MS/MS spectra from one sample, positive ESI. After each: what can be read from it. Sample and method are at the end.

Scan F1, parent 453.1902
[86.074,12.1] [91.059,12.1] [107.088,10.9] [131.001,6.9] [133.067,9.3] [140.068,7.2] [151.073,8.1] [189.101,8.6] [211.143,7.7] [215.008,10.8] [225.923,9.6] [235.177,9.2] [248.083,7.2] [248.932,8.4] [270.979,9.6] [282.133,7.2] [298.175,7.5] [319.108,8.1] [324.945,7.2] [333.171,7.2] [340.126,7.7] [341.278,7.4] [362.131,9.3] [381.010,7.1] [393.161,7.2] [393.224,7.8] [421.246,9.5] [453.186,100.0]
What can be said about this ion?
Tentative composition C24H30NaO7+. Another ion of the same compound would help confirm this. It comes off at 5.8 min.

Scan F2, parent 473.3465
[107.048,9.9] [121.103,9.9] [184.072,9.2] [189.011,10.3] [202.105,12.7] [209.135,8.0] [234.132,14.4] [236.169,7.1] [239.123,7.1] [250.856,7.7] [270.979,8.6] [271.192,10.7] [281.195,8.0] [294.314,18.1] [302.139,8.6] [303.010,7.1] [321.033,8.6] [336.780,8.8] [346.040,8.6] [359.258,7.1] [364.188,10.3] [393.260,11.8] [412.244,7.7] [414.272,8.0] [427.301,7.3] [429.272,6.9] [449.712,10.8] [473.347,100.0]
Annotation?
Precursor loses C2H6O to 427.301, C3H9N to 414.272. It comes off at 7.7 min.

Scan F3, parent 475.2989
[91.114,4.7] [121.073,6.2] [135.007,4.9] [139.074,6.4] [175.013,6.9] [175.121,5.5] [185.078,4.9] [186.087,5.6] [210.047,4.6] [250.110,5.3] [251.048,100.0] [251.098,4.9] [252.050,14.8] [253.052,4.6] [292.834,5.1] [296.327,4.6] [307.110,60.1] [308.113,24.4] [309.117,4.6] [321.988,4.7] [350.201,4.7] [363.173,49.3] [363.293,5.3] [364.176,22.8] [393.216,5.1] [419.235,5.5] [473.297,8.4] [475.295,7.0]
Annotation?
Tentative composition C28H44O4P+. It comes off at 8.4 min.

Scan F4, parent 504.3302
[107.052,11.5] [111.079,6.4][C7H11O+] [162.127,9.7][C11H16N+] [163.114,16.0] [164.117,11.5] [184.890,6.4] [190.124,32.2] [216.098,10.9][C11H15NNaO2+] [218.116,6.5] [236.129,47.0][C13H18NO3+] [238.137,6.7] [252.122,6.8][C13H18NO4+] [254.139,26.0][C13H20NO4+] [279.139,6.9] [305.166,11.0] [332.182,24.6][C17H27NNaO4+] [388.251,6.7] [389.243,7.9] [390.184,11.3] [392.207,16.2] [393.213,12.6] [442.286,9.0] [444.309,57.7] [445.310,30.2] [446.333,6.9] [502.306,7.9] [502.347,8.9] [504.331,100.0][C27H47NNaO6+ precursor]
Which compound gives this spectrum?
Tentative composition C27H47NNaO6+. It comes off at 8.8 min.

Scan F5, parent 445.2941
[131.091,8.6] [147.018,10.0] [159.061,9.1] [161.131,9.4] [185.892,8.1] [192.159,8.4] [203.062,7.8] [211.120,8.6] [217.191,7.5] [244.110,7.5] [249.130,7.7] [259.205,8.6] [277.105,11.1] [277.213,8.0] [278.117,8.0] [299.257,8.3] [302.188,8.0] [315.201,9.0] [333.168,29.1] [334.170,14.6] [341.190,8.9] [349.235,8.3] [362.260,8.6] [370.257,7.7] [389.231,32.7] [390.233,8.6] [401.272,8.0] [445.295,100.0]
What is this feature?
Tentative composition C25H42NaO5+. Another ion of the same compound would help confirm this. It comes off at 9.0 min.

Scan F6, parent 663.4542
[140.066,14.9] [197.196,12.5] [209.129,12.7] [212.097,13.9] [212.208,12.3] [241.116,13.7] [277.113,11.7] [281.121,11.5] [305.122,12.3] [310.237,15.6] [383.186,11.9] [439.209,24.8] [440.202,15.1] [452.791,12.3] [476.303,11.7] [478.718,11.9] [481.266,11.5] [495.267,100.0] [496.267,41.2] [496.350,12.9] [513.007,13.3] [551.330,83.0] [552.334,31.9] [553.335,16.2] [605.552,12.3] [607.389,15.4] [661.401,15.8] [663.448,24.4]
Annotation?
[M+H]+ of C42H63O4P; a weak lead is Tris(2,4-di-tert-butylphenyl)phosphate, CC(C)(C)c1ccc(OP(=O)(Oc2ccc(C(C)(C)C)cc2C(C)(C)C)Oc2ccc(C(C)(C)C)cc2C(C)(C)C)c(C(C)(C)C)c1 or something close to it. It comes off at 9.3 min.

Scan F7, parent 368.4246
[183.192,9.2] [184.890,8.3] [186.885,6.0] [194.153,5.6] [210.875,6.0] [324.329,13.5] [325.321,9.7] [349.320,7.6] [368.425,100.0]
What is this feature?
Tentative composition C25H54N+. It comes off at 9.4 min.

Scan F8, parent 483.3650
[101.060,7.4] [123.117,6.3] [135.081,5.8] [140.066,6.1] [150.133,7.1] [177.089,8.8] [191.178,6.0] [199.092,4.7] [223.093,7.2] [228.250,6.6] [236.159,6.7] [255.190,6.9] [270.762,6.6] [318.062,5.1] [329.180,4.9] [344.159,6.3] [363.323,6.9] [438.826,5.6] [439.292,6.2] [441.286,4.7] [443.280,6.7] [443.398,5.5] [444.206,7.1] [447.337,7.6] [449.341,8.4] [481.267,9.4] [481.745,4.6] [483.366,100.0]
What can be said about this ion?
Tentative composition C26H52NaO6+. Another ion of the same compound would help confirm this. It comes off at 9.7 min.

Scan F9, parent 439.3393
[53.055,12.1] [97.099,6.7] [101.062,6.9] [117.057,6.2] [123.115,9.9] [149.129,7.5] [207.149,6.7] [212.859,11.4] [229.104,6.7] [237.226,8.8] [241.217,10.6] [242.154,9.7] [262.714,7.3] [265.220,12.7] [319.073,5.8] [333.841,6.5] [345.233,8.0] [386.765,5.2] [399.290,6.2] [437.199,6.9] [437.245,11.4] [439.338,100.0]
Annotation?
Tentative composition C24H48NaO5+. Another ion of the same compound would help confirm this. It comes off at 9.7 min.

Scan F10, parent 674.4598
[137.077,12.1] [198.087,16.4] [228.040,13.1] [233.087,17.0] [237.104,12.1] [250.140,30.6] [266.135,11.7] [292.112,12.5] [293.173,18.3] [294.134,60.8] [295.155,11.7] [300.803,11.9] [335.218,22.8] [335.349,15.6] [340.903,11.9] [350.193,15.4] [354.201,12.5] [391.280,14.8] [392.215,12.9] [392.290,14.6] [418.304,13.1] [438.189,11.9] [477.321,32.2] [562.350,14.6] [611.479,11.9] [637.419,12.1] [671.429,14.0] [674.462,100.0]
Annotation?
Tentative formulas, best first: C37H65NNaO8+ (score 0.09, explains 87%). It comes off at 10.2 min.

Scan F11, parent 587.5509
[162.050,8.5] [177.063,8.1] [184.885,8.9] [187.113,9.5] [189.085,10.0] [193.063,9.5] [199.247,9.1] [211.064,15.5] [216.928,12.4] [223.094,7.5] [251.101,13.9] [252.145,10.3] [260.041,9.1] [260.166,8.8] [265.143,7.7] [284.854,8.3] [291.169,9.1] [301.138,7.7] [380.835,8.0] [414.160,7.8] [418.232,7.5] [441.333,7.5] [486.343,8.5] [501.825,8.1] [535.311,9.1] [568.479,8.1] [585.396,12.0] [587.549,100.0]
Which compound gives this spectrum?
Tentative composition C36H72N2NaO2+. Another ion of the same compound would help confirm this. It comes off at 10.3 min.

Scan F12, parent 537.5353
[79.980,5.0] [101.032,6.2] [132.991,6.7] [164.053,5.9] [177.081,6.5] [178.006,5.2] [216.220,6.0] [220.184,5.8] [243.846,5.3] [280.076,5.1] [281.232,7.0] [281.298,13.5] [281.325,6.8] [282.279,100.0][C18H36NO+] [282.330,5.9] [283.282,20.4] [284.290,5.0] [299.306,10.6][C18H39N2O+] [300.307,5.4] [302.312,5.8] [311.085,7.3] [311.292,6.7][C20H39O2+] [379.292,7.7] [399.298,5.4] [466.974,7.0] [497.262,6.3] [534.471,5.6] [535.400,7.9]
Annotation?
Tentative composition C34H69N2O2+. It comes off at 10.5 min.
Ranked candidates for C34H68N2O2 [M+H]+: N-[2-(hexadecanoylamino)ethyl]hexadecanamide, CCCCCCCCCCCCCCCC(=O)NCCNC(=O)CCCCCCCCCCCCCCC, p=20% | 2-hexyl-N-[2-(2-hexyldecanoylamino)ethyl]decanamide, CCCCCCCCC(CCCCCC)C(=O)NCCNC(=O)C(CCCCCC)CCCCCCCC, p=3% | other, p=77%

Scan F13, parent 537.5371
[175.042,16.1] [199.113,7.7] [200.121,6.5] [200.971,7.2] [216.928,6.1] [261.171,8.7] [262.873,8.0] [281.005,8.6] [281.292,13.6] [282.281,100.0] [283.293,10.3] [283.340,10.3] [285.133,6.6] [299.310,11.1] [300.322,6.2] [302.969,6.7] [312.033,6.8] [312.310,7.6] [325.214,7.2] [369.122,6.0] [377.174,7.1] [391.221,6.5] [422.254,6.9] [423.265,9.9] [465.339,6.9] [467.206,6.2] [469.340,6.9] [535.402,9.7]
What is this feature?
Tentative composition C34H69N2O2+. A better scan would help confirm this. It comes off at 10.7 min.

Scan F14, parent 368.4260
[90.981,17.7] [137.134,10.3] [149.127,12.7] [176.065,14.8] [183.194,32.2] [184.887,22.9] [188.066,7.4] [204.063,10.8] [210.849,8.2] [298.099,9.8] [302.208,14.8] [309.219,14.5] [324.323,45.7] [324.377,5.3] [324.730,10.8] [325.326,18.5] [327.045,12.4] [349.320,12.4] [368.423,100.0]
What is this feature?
Tentative composition C25H54N+. A better scan would help confirm this. Some main peaks are unassigned, so the spectrum may be mixed. It comes off at 10.9 min.

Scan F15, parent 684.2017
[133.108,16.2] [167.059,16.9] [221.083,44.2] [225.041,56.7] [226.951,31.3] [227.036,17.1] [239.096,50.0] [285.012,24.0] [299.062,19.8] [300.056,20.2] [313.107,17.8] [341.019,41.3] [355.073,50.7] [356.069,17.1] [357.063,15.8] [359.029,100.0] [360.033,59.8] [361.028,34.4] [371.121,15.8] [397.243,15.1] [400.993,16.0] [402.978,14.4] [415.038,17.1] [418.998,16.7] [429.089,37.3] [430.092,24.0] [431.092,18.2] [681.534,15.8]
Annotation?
Likely siloxane background ion. A better scan would help confirm this. It comes off at 11.5 min.

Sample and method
Species named by the depositors: Homo sapiens
MS platform: maXis
Preparation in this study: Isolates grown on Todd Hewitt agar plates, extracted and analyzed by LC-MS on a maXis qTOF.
Medium: Todd Hewitt agar
Material: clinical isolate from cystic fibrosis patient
Project: CF Strains Todd Hewitt Agar
